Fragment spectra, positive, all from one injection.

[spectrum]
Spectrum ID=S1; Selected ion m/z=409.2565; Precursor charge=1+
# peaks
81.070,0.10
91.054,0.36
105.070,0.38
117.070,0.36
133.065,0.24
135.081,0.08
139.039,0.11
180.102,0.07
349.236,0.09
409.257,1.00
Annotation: Losses from the precursor: C2H4O2 to 349.236. Fragments with one fitting formula: 139.039 C7H7O3+, 135.081 C9H11O+, 117.070 C9H9+, 105.070 C8H9+, 91.054 C7H7+, 81.070 C6H9+. Formula: undetermined. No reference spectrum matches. Eluted at 228 s.

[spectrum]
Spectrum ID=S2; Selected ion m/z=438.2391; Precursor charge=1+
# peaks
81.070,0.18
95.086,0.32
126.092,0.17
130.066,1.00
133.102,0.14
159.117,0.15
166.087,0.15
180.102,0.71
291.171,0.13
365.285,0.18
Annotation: C25H32N3O4+; most likely C25H31N3O4 as [M+H]+. No structure assigned. This scan alone may not settle the call. Eluted at 233 s.
Peak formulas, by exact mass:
  291.171 C16H23N2O3+ (C9H9NO lost)
  180.102 C10H14NO2+
  166.087 C9H12NO2+
  159.117 C12H15+
  133.102 C10H13+
  130.066 C9H8N+
  126.092 C7H12NO+
  95.086 C7H11+
  81.070 C6H9+

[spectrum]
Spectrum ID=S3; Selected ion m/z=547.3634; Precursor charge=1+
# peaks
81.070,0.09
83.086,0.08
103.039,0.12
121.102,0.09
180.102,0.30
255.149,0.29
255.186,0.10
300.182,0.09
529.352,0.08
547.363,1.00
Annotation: Losses from the precursor: H2O to 529.352. Fragments with one fitting formula: 121.102 C9H13+, 103.039 C4H7O3+, 83.086 C6H11+, 81.070 C6H9+. Formula: undetermined. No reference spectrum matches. Eluted at 233 s.

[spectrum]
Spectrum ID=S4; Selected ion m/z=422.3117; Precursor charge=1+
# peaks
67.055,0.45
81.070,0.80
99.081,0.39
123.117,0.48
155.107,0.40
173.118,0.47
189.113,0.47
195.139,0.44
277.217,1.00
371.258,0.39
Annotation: Likely the lipid MG 18:1;O3 (C21H40O7, [M+NH4]+). Eluted at 229 s.
Peak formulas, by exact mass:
  277.217 C18H29O2+ (C3H15NO5 lost)
  195.139 C12H19O2+
  189.113 C9H17O4+
  173.118 C9H17O3+
  155.107 C9H15O2+
  123.117 C9H15+
  99.081 C6H11O+
  81.070 C6H9+
  67.055 C5H7+

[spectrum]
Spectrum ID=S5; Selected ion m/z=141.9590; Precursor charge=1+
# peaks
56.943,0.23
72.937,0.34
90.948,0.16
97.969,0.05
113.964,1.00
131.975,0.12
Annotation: Reads as inorganic or metal-containing ion. Eluted at 242 s.

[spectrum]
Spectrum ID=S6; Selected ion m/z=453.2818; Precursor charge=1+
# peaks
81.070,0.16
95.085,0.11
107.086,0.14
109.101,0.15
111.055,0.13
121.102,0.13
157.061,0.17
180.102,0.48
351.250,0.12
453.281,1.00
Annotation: C23H42NaO7+; most likely C23H42O7 as [M+Na]+. No structure assigned. This scan alone may not settle the call. Eluted at 240 s.
Peak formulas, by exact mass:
  453.281 precursor
  121.102 C9H13+
  109.101 C8H13+
  107.086 C8H11+
  95.085 C7H11+
  81.070 C6H9+

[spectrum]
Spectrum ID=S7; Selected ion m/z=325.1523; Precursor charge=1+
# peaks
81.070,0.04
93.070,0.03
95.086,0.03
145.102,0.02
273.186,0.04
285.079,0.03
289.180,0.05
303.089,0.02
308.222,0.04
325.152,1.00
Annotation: C17H22N2NaO3+; most likely C17H22N2O3 as [M+Na]+. No structure assigned. This ion alone may not settle the call. Eluted at 239 s.
Peak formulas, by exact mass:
  325.152 precursor
  145.102 C11H13+ (C6H9N2NaO3 lost)
  95.086 C7H11+
  93.070 C7H9+
  81.070 C6H9+

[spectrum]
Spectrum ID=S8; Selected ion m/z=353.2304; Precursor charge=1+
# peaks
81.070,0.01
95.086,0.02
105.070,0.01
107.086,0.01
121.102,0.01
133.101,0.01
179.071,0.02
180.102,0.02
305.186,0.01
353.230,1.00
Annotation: C18H34NaO5+; most likely C18H34O5 as [M+Na]+. No structure assigned. This scan alone may not settle the call. Eluted at 233 s.
Peak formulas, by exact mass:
  353.230 precursor
  133.101 C10H13+
  121.102 C9H13+
  107.086 C8H11+
  105.070 C8H9+
  95.086 C7H11+
  81.070 C6H9+

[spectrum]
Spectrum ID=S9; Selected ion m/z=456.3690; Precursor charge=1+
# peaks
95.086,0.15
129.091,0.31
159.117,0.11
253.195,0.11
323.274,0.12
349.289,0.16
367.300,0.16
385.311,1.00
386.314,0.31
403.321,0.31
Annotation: Tentatively CC(O)C(O)CCC(C)C1CCC2C3C(O)CC4CC(O)CCC4(C)C3CC(O)C12C or a related isomer (C26H46O5, [M+NH4]+). Likely class: Steroids and steroid derivatives. Eluted at 250 s.
Peak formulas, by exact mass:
  403.321 C26H43O3+ (2 H2O + NH3 lost)
  385.311 C26H41O2+ (H9NO3 lost)
  367.300 C26H39O+ (H11NO4 lost)
  323.274 C24H35+ (C2H15NO5 lost)
  159.117 C12H15+
  129.091 C7H13O2+
  95.086 C7H11+
Structure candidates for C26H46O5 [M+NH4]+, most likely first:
  CC(O)C(O)CCC(C)C1CCC2C3C(O)CC4CC(O)CCC4(C)C3CC(O)C12C (0.22)
  CC(CCC(O)CCO)C1CCC2C3C(O)CC4CC(O)CCC4(C)C3CC(O)C12C (0.13)
  something else (0.65)

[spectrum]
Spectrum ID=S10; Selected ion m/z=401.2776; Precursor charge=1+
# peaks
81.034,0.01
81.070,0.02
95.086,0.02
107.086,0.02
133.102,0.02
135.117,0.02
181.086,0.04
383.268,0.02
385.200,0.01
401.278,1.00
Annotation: Tentative composition C22H38N2NaO3+. This scan alone may not settle the call. Eluted at 241 s.
Peak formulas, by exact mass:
  401.278 precursor
  383.268 C22H36N2NaO2+ (H2O lost)
  181.086 C10H13O3+
  135.117 C10H15+
  133.102 C10H13+
  107.086 C8H11+
  95.086 C7H11+
  81.070 C6H9+
  81.034 C5H5O+
Structure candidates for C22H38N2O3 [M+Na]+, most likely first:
  CC(C)NC(=O)C(C)C1CCC2(C)CCC(NC(=O)C3CC3)C(C)C2C1O (0.07)
  CC(=O)NC1CCC2(C)CCC(C(C)C(=O)N3CCCCC3)C(O)C2C1C (0.06)
  something else (0.87)

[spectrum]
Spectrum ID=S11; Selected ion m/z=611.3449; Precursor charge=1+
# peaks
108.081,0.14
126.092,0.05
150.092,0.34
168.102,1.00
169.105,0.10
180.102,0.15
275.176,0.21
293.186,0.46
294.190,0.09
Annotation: Tentative composition C33H47N4O7+. Likely class: Tetrapyrroles and derivatives. Eluted at 235 s.
Peak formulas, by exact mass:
  293.186 C16H25N2O3+
  275.176 C16H23N2O2+
  180.102 C10H14NO2+
  168.102 C9H14NO2+
  150.092 C9H12NO+
  126.092 C7H12NO+
  108.081 C7H10N+

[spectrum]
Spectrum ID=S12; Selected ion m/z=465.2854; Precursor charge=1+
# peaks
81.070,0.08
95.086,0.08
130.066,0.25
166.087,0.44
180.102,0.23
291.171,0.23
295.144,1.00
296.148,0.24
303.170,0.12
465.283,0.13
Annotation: Fragments with one fitting formula: 130.066 C9H8N+, 95.086 C7H11+, 81.070 C6H9+. Formula: undetermined. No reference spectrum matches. Eluted at 251 s.

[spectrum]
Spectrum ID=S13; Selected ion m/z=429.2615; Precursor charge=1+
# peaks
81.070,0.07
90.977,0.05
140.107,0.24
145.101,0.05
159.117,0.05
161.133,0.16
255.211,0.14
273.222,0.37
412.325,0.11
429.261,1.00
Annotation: Tentative composition C24H38NaO5+. This scan alone may not settle the call. Eluted at 242 s.
Peak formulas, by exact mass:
  429.261 precursor
  273.222 C19H29O+ (C5H9NaO4 lost)
  255.211 C19H27+ (C5H11NaO5 lost)
  161.133 C12H17+
  159.117 C12H15+
  145.101 C11H13+
  81.070 C6H9+

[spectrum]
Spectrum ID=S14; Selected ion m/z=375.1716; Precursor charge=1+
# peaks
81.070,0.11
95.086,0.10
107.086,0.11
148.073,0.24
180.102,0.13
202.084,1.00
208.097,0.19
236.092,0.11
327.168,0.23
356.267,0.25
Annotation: Losses from the precursor: CH4S to 327.168. Fragments with one fitting formula: 107.086 C8H11+, 95.086 C7H11+, 81.070 C6H9+. Formula: undetermined. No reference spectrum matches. Eluted at 229 s.

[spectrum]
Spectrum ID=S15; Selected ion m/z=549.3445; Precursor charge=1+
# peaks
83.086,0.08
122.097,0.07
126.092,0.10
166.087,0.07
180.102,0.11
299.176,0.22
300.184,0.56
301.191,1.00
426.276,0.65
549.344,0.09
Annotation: C32H45N4O4+; most likely C32H44N4O4 as [M+H]+. No structure assigned. Likely class: Tetrapyrroles and derivatives. Eluted at 228 s.
Peak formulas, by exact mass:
  549.344 precursor
  426.276 C25H36N3O3+ (C7H9NO lost)
  301.191 C18H25N2O2+
  300.184 C18H24N2O2+•
  299.176 C18H23N2O2+
  180.102 C10H14NO2+
  166.087 C9H12NO2+
  126.092 C7H12NO+
  122.097 C8H12N+
  83.086 C6H11+

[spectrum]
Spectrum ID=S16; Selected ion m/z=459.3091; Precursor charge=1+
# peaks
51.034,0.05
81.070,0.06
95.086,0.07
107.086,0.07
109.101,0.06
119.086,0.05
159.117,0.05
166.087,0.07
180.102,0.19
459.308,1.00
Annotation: Fragments with one fitting formula: 159.117 C12H15+, 119.086 C9H11+, 109.101 C8H13+, 107.086 C8H11+, 95.086 C7H11+, 81.070 C6H9+. Formula: undetermined. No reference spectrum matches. Eluted at 235 s.

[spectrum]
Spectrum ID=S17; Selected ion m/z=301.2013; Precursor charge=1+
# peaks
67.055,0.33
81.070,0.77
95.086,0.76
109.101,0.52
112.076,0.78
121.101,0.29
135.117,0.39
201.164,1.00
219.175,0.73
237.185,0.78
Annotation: Losses from the precursor: CH2O2 + H2O to 237.185. Fragments with one fitting formula: 135.117 C10H15+, 121.101 C9H13+, 112.076 C6H10NO+, 109.101 C8H13+, 95.086 C7H11+, 81.070 C6H9+, 67.055 C5H7+. Formula: undetermined. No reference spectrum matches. Eluted at 244 s.

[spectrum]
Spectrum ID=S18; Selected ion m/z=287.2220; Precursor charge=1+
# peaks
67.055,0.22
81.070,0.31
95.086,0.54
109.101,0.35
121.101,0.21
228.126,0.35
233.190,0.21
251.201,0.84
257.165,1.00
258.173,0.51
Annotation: C16H31O4+; most likely C16H30O4 as [M+H]+. No structure assigned. Eluted at 247 s.
Peak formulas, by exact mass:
  251.201 C16H27O2+ (2 H2O lost)
  233.190 C16H25O+ (3 H2O lost)
  121.101 C9H13+ (C7H18O4 lost)
  109.101 C8H13+ (C8H18O4 lost)
  95.086 C7H11+ (C9H20O4 lost)
  81.070 C6H9+
  67.055 C5H7+

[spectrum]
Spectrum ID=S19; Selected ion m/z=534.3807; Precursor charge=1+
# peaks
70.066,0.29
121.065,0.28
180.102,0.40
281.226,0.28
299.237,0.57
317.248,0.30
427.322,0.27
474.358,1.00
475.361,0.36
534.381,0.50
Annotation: Fragments with one fitting formula: 121.065 C8H9O+, 70.066 C4H8N+. Formula candidates: C31H52NO6+ (90% of fragment height). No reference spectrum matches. Eluted at 230 s.

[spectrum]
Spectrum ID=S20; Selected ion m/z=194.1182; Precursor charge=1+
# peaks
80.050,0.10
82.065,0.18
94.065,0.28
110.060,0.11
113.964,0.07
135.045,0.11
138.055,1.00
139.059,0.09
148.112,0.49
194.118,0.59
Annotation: C11H16NO2+; most likely C11H15NO2 as [M+H]+. No structure assigned. Eluted at 250 s.
Peak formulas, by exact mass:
  194.118 precursor
  148.112 C10H14N+ (CH2O2 lost)
  138.055 C7H8NO2+ (C4H8 lost)
  135.045 C8H7O2+ (C3H9N lost)
  110.060 C6H8NO+ (C5H8O lost)
  94.065 C6H8N+ (C5H8O2 lost)
  82.065 C5H8N+ (C6H8O2 lost)
  80.050 C5H6N+ (C6H10O2 lost)

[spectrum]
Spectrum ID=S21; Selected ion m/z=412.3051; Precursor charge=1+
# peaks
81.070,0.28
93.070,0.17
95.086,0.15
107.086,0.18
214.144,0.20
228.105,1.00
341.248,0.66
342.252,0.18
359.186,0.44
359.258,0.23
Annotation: Ion formula C23H42NO5+; adduct and structure open. Likely class: Steroids and steroid derivatives. This scan alone may not settle the call. Eluted at 240 s.
Peak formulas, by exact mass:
  359.258 C23H35O3+ (2 H2O + NH3 lost)
  341.248 C23H33O2+ (H9NO3 lost)
  214.144 C11H20NO3+ (C12H22O2 lost)
  107.086 C8H11+
  95.086 C7H11+
  93.070 C7H9+
  81.070 C6H9+

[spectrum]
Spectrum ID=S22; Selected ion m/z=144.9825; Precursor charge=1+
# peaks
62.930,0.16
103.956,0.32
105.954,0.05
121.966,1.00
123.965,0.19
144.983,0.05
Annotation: Reads as inorganic or metal-containing ion. Eluted at 247 s.

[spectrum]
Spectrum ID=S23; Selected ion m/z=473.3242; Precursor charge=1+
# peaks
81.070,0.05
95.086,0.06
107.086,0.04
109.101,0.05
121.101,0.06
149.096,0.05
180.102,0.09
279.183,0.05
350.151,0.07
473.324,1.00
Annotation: C27H46NaO5+; most likely C27H46O5 as [M+Na]+. No structure assigned. This scan alone may not settle the call. Eluted at 245 s.
Peak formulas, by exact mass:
  473.324 precursor
  149.096 C10H13O+
  121.101 C9H13+
  109.101 C8H13+
  107.086 C8H11+
  95.086 C7H11+
  81.070 C6H9+

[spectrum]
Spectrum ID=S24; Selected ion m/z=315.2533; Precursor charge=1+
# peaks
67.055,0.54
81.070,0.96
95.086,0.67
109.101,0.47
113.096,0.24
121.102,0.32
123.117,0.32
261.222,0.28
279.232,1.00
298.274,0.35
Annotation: C18H35O4+; most likely C18H34O4 as [M+H]+. No structure assigned. Likely class: Fatty Acyls. Eluted at 242 s.
Peak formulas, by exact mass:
  279.232 C18H31O2+ (2 H2O lost)
  261.222 C18H29O+ (3 H2O lost)
  123.117 C9H15+ (C9H20O4 lost)
  121.102 C9H13+ (C9H22O4 lost)
  113.096 C7H13O+
  109.101 C8H13+
  95.086 C7H11+
  81.070 C6H9+
  67.055 C5H7+

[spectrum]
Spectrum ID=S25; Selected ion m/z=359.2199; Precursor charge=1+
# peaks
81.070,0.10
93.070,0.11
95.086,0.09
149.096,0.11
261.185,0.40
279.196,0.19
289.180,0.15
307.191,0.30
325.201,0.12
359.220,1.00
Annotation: C20H32NaO4+; most likely C20H32O4 as [M+Na]+. No structure assigned. Eluted at 247 s.
Peak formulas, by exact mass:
  359.220 precursor
  307.191 C18H27O4+ (C2H5Na lost)
  289.180 C18H25O3+ (C2H7NaO lost)
  279.196 C17H27O3+ (C3H5NaO lost)
  261.185 C17H25O2+ (C3H7NaO2 lost)
  149.096 C10H13O+
  95.086 C7H11+
  93.070 C7H9+
  81.070 C6H9+

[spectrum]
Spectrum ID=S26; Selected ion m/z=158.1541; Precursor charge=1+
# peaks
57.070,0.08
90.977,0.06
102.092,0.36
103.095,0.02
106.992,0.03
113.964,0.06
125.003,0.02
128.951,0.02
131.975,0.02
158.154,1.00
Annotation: C9H20NO+; most likely C9H19NO as [M+H]+. No structure assigned. Eluted at 247 s.
Peak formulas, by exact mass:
  158.154 precursor
  102.092 C5H12NO+ (C4H8 lost)
  57.070 C4H9+ (C5H11NO lost)
Structure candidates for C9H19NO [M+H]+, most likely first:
  N-(2-methylpropyl)pentanamide, CCCCC(=O)NCC(C)C (0.11)
  3-methyl-N-(2-methylpropyl)butanamide, CC(C)CNC(=O)CC(C)C (0.08)
  N,N-dibutylformamide, CCCCN(C=O)CCCC (0.04)
  something else (0.77)

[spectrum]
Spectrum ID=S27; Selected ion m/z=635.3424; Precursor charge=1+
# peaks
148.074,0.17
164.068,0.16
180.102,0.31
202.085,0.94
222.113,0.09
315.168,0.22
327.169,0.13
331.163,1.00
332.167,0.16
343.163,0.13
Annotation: C33H48N4NaO7+; most likely C33H48N4O7 as [M+Na]+. No structure assigned. Likely class: Tetrapyrroles and derivatives. Eluted at 231 s.
Peak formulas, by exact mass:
  331.163 C16H24N2NaO4+
  327.169 C17H24N2NaO3+
  315.168 C16H24N2NaO3+
  222.113 C12H16NO3+
  202.085 C10H13NNaO2+
  180.102 C10H14NO2+
  164.068 C7H11NNaO2+
  148.074 C7H11NNaO+

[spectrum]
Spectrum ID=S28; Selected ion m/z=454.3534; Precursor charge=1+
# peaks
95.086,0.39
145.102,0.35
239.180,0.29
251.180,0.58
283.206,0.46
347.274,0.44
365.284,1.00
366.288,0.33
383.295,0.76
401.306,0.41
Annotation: C26H48NO5+; most likely C26H44O5 as [M+NH4]+. No structure assigned. Likely class: Steroids and steroid derivatives. Eluted at 235 s.
Peak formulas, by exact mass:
  401.306 C26H41O3+ (2 H2O + NH3 lost)
  383.295 C26H39O2+ (H9NO3 lost)
  365.284 C26H37O+ (H11NO4 lost)
  239.180 C18H23+
  145.102 C11H13+
  95.086 C7H11+

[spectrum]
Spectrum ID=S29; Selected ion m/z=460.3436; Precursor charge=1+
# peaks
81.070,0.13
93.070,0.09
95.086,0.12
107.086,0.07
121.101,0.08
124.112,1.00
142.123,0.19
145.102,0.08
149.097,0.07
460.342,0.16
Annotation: Formula candidates: C28H46NO4+ (96% of fragment height). Assuming C28H46NO4+: fragment formulas: 149.097 C10H13O+, 145.102 C11H13+, 142.123 C8H16NO+, 124.112 C8H14N+, 121.101 C9H13+, 107.086 C8H11+, 95.086 C7H11+, 93.070 C7H9+, 81.070 C6H9+. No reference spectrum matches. Eluted at 243 s.

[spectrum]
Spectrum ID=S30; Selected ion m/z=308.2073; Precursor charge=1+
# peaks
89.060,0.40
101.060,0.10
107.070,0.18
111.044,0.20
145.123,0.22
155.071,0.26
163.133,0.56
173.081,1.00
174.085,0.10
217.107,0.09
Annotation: Ion formula C14H30NO6+; adduct and structure open. Eluted at 232 s.
Peak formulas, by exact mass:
  163.133 C8H19O3+ (C6H11NO3 lost)
  155.071 C8H11O3+ (C6H19NO3 lost)
  145.123 C8H17O2+ (C6H13NO4 lost)
  111.044 C6H7O2+ (C8H23NO4 lost)
  107.070 C4H11O3+
  101.060 C5H9O2+
  89.060 C4H9O2+

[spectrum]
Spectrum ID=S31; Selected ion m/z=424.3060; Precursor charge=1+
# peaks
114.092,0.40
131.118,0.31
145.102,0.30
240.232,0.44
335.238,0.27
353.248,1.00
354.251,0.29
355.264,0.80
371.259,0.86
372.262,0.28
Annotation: Formula candidates: C24H42NO5+ (69% of fragment height). Assuming C24H42NO5+: main product ions: 371.259 C24H35O3+, 353.248 C24H33O2+, 335.238 C24H31O+, 240.232 C15H30NO+, 145.102 C11H13+. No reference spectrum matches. Eluted at 251 s.

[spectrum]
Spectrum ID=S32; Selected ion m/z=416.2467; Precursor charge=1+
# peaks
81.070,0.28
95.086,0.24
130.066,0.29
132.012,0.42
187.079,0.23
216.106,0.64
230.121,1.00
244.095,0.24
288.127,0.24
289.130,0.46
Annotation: Tentative composition C21H38NO5S+. Eluted at 238 s.
Peak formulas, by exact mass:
  288.127 C13H22NO4S+ (C8H16O lost)
  230.121 C11H20NO2S+ (C10H18O3 lost)
  216.106 C10H18NO2S+
  187.079 C9H15O2S+
  132.012 C4H6NO2S+
  130.066 C9H8N+
  95.086 C7H11+
  81.070 C6H9+

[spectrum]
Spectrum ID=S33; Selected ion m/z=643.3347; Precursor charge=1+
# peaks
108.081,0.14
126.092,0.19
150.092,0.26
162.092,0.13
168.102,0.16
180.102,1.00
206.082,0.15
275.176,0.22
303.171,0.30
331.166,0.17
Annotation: Fragments with one fitting formula: 168.102 C9H14NO2+, 150.092 C9H12NO+, 126.092 C7H12NO+, 108.081 C7H10N+. Formula candidates: C33H47N4O9+ (93% of fragment height). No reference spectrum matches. Eluted at 228 s.

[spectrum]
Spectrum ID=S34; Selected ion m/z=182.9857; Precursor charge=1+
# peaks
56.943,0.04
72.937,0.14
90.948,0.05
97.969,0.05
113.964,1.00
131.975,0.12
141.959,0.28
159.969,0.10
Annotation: Reads as inorganic or metal-containing ion. Eluted at 246 s.

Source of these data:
Sample origin: Homo sapiens
Instrument: Q Exactive
Preparation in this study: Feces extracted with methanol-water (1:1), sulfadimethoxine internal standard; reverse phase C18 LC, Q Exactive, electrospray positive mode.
Method: Q Exactive, C18 reverse phase, positive mode
Extract: methanol-water (1:1)
Material: feces
Material form: lyophilized
Treatment: vegan diet
Dataset: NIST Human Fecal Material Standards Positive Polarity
